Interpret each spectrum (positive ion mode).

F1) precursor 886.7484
81.0699 (562, C6H9+), 95.0856 (707, C7H11+), 109.1014 (441, C8H13+), 121.1015 (218, C9H13+), 133.1012 (226, C10H13+), 259.2057 (213, C18H27O+), 573.4866 (194, C37H65O4+), 575.5035 (209, C37H67O4+), 589.4837 (999, C37H65O5+), 599.5036 (484, C39H67O4+)
Annotation?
Tentative composition C55H100NO7+. tR 21.7 min.

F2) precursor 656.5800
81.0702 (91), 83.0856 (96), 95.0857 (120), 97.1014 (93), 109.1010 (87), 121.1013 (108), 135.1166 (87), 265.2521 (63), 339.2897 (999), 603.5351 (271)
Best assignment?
Fragments with one fitting formula: 135.1166 C10H15+, 121.1013 C9H13+, 109.1010 C8H13+, 97.1014 C7H13+, 95.0857 C7H11+, 83.0856 C6H11+, 81.0702 C6H9+. Formula candidates: C39H78NO6+ 0.45. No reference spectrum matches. tR 21.7 min.

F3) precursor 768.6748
81.0701 (203, C6H9+), 83.0857 (150, C6H11+), 85.1012 (72, C6H13+), 95.0857 (254, C7H11+), 97.1015 (118, C7H13+), 109.1013 (634, C8H13+), 173.1176 (176, C9H17O3+), 467.3735 (919, C28H51O5+), 495.4042 (999, C30H55O5+), 579.5355 (464, C37H71O4+)
What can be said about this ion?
Tentative composition C46H90NO7+. tR 21.4 min.

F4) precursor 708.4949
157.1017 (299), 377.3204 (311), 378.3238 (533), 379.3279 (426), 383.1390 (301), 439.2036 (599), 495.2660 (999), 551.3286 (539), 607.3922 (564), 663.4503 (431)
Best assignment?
Fragments with one fitting formula: 157.1017 C12H13+. No confident formula. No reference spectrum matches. tR 22.2 min.

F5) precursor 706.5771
81.0701 (74, C6H9+), 83.0857 (61, C6H11+), 95.0856 (58, C7H11+), 107.0856 (75, C8H11+), 157.1013 (254, C12H13+), 159.1170 (215, C12H15+), 171.1171 (70, C13H15+), 173.0962 (71, C12H13O+), 377.3204 (999, C28H41+), 393.3156 (79, C28H41O+)
What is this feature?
Likely formula C46H72O4 ([M+NH4]+, ion C46H76NO4+). Confidence 0.82. tR 22.2 min.
Candidates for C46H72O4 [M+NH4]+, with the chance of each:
- 0.16 CCC=CCC=CCC=CCCCCCCCC(=O)OC1CCC2(C)C3CCC4(C)C(C(C)C=CC(C)C(C)C)CCC4C34C=CC2(C1)OO4 (in silico)
- 0.84 not listed

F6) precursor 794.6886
81.0700 (189, C6H9+), 83.0857 (178, C6H11+), 95.0855 (365, C7H11+), 109.1013 (672, C8H13+), 130.1590 (194), 135.1166 (85, C10H15+), 173.1173 (174, C9H17O3+), 493.3880 (999, C30H53O5+), 495.4021 (514, C30H55O5+), 605.5505 (501, C39H73O4+)
Which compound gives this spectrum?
Tentative composition C48H92NO7+. tR 22.0 min.

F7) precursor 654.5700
81.0701 (264, C6H9+), 83.0856 (200, C6H11+), 95.0855 (348, C7H11+), 109.1011 (225, C8H13+), 121.1014 (215, C9H13+), 337.2728 (173, C21H37O3+), 339.2895 (999, C21H39O3+), 355.2861 (204, C21H39O4+), 601.5173 (241, C39H69O4+ (2 H2O + NH3 lost)), 619.5322 (196, C39H71O5+ (H2O + NH3 lost))
Annotation?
Tentative composition C39H76NO6+. tR 21.9 min.

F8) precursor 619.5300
81.0701 (855, C6H9+), 83.0857 (412, C6H11+), 93.0699 (382, C7H9+), 95.0856 (999, C7H11+), 97.1013 (477, C7H13+), 109.1015 (694, C8H13+), 121.1011 (434, C9H13+), 527.4807 (535, C36H63O2+ (C3H8O3 lost)), 601.5194 (962, C39H69O4+ (H2O lost)), 619.5293 (725, precursor)
Which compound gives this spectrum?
Likely formula C39H70O5 ([M+H]+, ion C39H71O5+). Confidence 0.79. tR 21.3 min.

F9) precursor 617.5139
81.0702 (351, C6H9+), 93.0701 (221, C7H9+), 95.0859 (338, C7H11+), 109.1014 (202, C8H13+), 121.1013 (205, C9H13+), 133.1009 (102, C10H13+), 135.1164 (93, C10H15+), 337.2731 (96, C21H37O3+), 599.5010 (323, C39H67O4+ (H2O lost)), 617.5146 (999, precursor)
Which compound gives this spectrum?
Tentative composition C39H69O5+. Confidence 0.70. tR 21.8 min.

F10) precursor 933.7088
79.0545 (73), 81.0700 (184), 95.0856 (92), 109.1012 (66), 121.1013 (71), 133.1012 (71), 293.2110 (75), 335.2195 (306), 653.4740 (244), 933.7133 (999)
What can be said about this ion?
Fragments with one fitting formula: 133.1012 C10H13+, 121.1013 C9H13+, 109.1012 C8H13+, 95.0856 C7H11+, 81.0700 C6H9+, 79.0545 C6H7+. No confident formula. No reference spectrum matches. tR 22.2 min.

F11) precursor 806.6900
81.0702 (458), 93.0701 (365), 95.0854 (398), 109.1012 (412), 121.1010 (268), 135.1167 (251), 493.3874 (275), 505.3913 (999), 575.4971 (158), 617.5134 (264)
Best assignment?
Fragments with one fitting formula: 135.1167 C10H15+, 121.1010 C9H13+, 109.1012 C8H13+, 95.0854 C7H11+, 93.0701 C7H9+, 81.0702 C6H9+. No confident formula. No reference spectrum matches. tR 22.3 min.

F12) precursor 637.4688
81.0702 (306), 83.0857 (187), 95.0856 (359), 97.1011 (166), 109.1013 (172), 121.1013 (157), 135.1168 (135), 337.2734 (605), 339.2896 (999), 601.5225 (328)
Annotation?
Formula candidates: C37H65O8+ 0.72. If right, neutral C37H64O8, [M+H]+. Assuming C37H65O8+: fragments: 339.2896 C21H39O3+, 337.2734 C21H37O3+, 135.1168 C10H15+, 121.1013 C9H13+, 109.1013 C8H13+, 97.1011 C7H13+, 95.0856 C7H11+, 83.0857 C6H11+, 81.0702 C6H9+. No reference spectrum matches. tR 21.3 min.

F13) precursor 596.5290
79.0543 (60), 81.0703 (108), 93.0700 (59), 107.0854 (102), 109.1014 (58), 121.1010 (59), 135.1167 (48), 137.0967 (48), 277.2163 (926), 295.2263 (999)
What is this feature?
Fragments with one fitting formula: 121.1010 C9H13+, 109.1014 C8H13+, 107.0854 C8H11+, 93.0700 C7H9+, 81.0703 C6H9+, 79.0543 C6H7+. No confident formula. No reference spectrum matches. tR 21.7 min.

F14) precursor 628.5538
81.0701 (192, C6H9+), 83.0856 (89, C6H11+), 85.1014 (56, C6H13+), 95.0856 (250, C7H11+), 109.1013 (154, C8H13+), 245.2260 (58, C18H29+), 263.2364 (104, C18H31O+), 313.2737 (999, C19H37O3+), 337.2733 (513, C21H37O3+), 575.5033 (309, C37H67O4+ (2 H2O + NH3 lost))
What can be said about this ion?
Likely formula C37H70O6 ([M+NH4]+, ion C37H74NO6+). Confidence 0.95. tR 21.3 min.

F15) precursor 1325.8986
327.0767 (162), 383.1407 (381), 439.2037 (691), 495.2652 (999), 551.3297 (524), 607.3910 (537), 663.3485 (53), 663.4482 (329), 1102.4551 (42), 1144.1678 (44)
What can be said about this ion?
Likely formula C42H63O4P ([2M+H]+, ion C84H127O8P2+). Another ion of the same compound would help confirm this. Confidence 0.76. tR 22.1 min.

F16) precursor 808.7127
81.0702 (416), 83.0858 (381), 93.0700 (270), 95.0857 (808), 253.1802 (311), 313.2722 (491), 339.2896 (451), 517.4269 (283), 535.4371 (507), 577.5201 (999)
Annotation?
Fragments with one fitting formula: 95.0857 C7H11+, 93.0700 C7H9+, 83.0858 C6H11+, 81.0702 C6H9+. No confident formula. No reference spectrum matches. tR 21.3 min.

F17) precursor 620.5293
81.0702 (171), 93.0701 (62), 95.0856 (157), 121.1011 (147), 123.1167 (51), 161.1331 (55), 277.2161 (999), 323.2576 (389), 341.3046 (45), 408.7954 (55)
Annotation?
Fragments with one fitting formula: 161.1331 C12H17+, 123.1167 C9H15+, 121.1011 C9H13+, 95.0856 C7H11+, 93.0701 C7H9+, 81.0702 C6H9+. No confident formula. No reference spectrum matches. tR 21.6 min.

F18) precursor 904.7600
81.0701 (980, C6H9+), 83.0857 (403, C6H11+), 93.0702 (442, C7H9+), 95.0857 (999, C7H11+), 109.1010 (504, C8H13+), 133.1009 (336, C10H13+), 261.2212 (322, C18H29O+), 277.2158 (381, C18H29O2+), 575.5051 (742, C37H67O4+), 597.4871 (354)
Annotation?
Tentative composition C55H102NO8+. tR 21.6 min.

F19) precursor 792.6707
81.0701 (175, C6H9+), 83.0857 (115, C6H11+), 95.0856 (177, C7H11+), 97.1013 (77, C7H13+), 109.1013 (466, C8H13+), 121.1010 (90, C9H13+), 173.1174 (86, C9H17O3+), 265.2522 (95, C18H33O+), 493.3893 (999, C30H53O5+), 603.5359 (345, C39H71O4+)
What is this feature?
Tentative composition C48H90NO7+. tR 22.4 min.

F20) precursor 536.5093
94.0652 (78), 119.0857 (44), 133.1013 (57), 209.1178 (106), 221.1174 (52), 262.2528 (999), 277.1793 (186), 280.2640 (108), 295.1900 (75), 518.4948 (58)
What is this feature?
Fragments with one fitting formula: 133.1013 C10H13+, 94.0652 C6H8N+. No confident formula. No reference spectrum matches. tR 21.6 min.

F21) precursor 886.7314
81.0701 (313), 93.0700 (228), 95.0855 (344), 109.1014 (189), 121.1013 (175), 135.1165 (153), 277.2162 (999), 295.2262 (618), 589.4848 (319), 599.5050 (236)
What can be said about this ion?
Fragments with one fitting formula: 135.1165 C10H15+, 121.1013 C9H13+, 109.1014 C8H13+, 95.0855 C7H11+, 93.0700 C7H9+, 81.0701 C6H9+. No confident formula. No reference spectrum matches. tR 22.4 min.

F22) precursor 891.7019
81.0702 (79, C6H9+), 95.0855 (64, C7H11+), 105.0698 (51, C8H9+), 135.1171 (35, C10H15+), 283.1223 (36), 293.2088 (199, C16H30NaO3+), 317.2096 (36), 507.2862 (35), 611.4620 (233, C37H64NaO5+), 891.7033 (999, precursor)
What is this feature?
Tentative composition C55H96NaO7+. tR 22.2 min.

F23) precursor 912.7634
81.0701 (575, C6H9+), 93.0700 (257, C7H9+), 95.0857 (485, C7H11+), 107.0858 (195, C8H11+), 109.1010 (226, C8H13+), 121.1011 (257, C9H13+), 135.1174 (222, C10H15+), 147.1169 (201, C11H15+), 599.5035 (664, C39H67O4+), 615.4980 (999, C39H67O5+)
Best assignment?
Tentative composition C57H102NO7+. tR 21.9 min.

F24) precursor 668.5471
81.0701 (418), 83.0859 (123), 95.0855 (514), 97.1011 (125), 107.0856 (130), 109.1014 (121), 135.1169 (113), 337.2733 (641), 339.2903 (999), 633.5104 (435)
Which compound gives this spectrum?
Mass differences fit H2O + NH3 to 633.5104. Formula candidates: C39H74NO7+ 0.88. Assuming C39H74NO7+: fragment formulas: 633.5104 C39H69O6+, 339.2903 C21H39O3+, 337.2733 C21H37O3+, 135.1169 C10H15+, 109.1014 C8H13+, 107.0856 C8H11+, 97.1011 C7H13+, 95.0855 C7H11+, 83.0859 C6H11+, 81.0701 C6H9+. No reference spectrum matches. tR 21.3 min.

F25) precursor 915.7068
81.0701 (81, C6H9+), 95.0854 (84, C7H11+), 109.1014 (58, C8H13+), 135.1176 (56, C10H15+), 317.2078 (429, C18H30NaO3+), 394.4278 (50), 574.4298 (57), 591.5668 (53, C37H76NaO3+), 635.4650 (268), 915.7048 (999, precursor)
What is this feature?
Tentative composition C57H96NaO7+. tR 21.3 min.

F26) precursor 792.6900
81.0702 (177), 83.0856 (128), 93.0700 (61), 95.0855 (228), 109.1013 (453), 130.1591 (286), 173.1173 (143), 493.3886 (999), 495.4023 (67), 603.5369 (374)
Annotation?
Fragments with one fitting formula: 130.1591 C8H20N+, 109.1013 C8H13+, 95.0855 C7H11+, 93.0700 C7H9+, 83.0856 C6H11+, 81.0702 C6H9+. No confident formula. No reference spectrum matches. tR 22.2 min.

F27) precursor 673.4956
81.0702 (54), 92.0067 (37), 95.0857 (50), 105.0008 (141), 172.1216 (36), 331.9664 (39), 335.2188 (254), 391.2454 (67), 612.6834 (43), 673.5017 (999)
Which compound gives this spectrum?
Fragments with one fitting formula: 95.0857 C7H11+, 81.0702 C6H9+. No confident formula. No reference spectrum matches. tR 21.4 min.

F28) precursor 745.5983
81.0702 (36, C6H9+), 83.0607 (37), 95.0854 (50, C7H11+), 109.1012 (41, C8H13+), 195.0995 (122, C9H16NaO3+), 255.8909 (24), 489.3545 (124, C28H50NaO5+), 643.2435 (27), 699.0065 (25), 745.5961 (999, precursor)
Annotation?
Tentative composition C44H82NaO7+. tR 22.0 min.

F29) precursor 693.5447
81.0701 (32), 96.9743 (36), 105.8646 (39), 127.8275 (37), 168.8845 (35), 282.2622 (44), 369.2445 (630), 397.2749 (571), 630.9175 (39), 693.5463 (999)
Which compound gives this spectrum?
Fragments with one fitting formula: 81.0701 C6H9+. Formula candidates: C45H73O5+ 0.46. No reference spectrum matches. tR 21.6 min.

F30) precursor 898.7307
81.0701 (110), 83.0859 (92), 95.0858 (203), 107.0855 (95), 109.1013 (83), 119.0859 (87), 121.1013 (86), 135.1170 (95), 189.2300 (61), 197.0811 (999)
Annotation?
Fragments with one fitting formula: 135.1170 C10H15+, 121.1013 C9H13+, 119.0859 C9H11+, 109.1013 C8H13+, 107.0855 C8H11+, 95.0858 C7H11+, 83.0859 C6H11+, 81.0701 C6H9+. No confident formula. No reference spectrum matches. tR 21.6 min.

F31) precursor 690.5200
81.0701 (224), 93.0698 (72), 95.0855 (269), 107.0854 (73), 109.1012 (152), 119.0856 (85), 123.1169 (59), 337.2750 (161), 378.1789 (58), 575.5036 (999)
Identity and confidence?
Fragments with one fitting formula: 123.1169 C9H15+, 119.0856 C9H11+, 109.1012 C8H13+, 107.0854 C8H11+, 95.0855 C7H11+, 93.0698 C7H9+, 81.0701 C6H9+. No confident formula. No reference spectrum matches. tR 21.8 min.

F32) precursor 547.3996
113.1326 (100, C8H17+), 193.0133 (999, C9H5O5+), 305.1382 (947, C17H21O5+), 323.1496 (43, C17H23O6+), 346.1660 (31)
What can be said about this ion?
Likely formula C33H54O6 ([M+H]+, ion C33H55O6+). Confidence 0.99. tR 21.4 min.
Candidates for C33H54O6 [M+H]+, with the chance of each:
- 0.30 Tris(2-ethylhexyl)trimellitate, CCCCC(CC)COC(=O)c1ccc(C(=O)OCC(CC)CCCC)c(C(=O)OCC(CC)CCCC)c1
- 0.15 trioctyl benzene-1,2,4-tricarboxylate, CCCCCCCCOC(=O)c1ccc(C(=O)OCCCCCCCC)c(C(=O)OCCCCCCCC)c1
- 0.14 tris(6-methylheptyl) benzene-1,2,4-tricarboxylate, CC(C)CCCCCOC(=O)c1ccc(C(=O)OCCCCCC(C)C)c(C(=O)OCCCCCC(C)C)c1
- 0.41 not listed

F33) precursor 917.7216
81.0700 (92, C6H9+), 83.9702 (53), 93.0700 (54, C7H9+), 95.0855 (113, C7H11+), 224.8095 (55), 319.2237 (101, C18H32NaO3+), 378.7075 (60), 540.8905 (62), 637.4773 (306, C39H66NaO5+), 917.7217 (999, precursor)
Identity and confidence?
Tentative composition C57H98NaO7+. tR 21.9 min.

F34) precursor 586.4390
306.1248 (135, C16H21NO3P+), 362.1886 (385, C20H29NO3P+), 418.2503 (576, C24H37NO3P+), 474.3132 (999, C28H45NO3P+), 530.3774 (405, C32H53NO3P+ (C4H8 lost)), 586.4408 (155, precursor)
What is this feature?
Likely formula C36H60NO3P ([M+H]+, ion C36H61NO3P+). Confidence 0.82. tR 21.5 min.
Candidates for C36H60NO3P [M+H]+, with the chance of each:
- 0.11 CCCCN(CCCC)P(=O)(Oc1ccc(C(C)(C)C)cc1C(C)(C)C)Oc1ccc(C(C)(C)C)cc1C(C)(C)C (in silico)
- 0.03 CC(C)(C)c1cc(C(C)(C)C)c(OP(N)(=O)Oc2c(C(C)(C)C)cc(C(C)(C)C)cc2C(C)(C)C)c(C(C)(C)C)c1 (in silico)
- 0.86 not listed

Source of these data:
Organism: Fusarium culmorum
Mass spectrometer: Q-Exactive
Preparation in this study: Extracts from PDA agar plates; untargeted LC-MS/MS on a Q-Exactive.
Treatment: monoculture
Medium: PDA agar
Project: Fusarium - Serratia Interaction
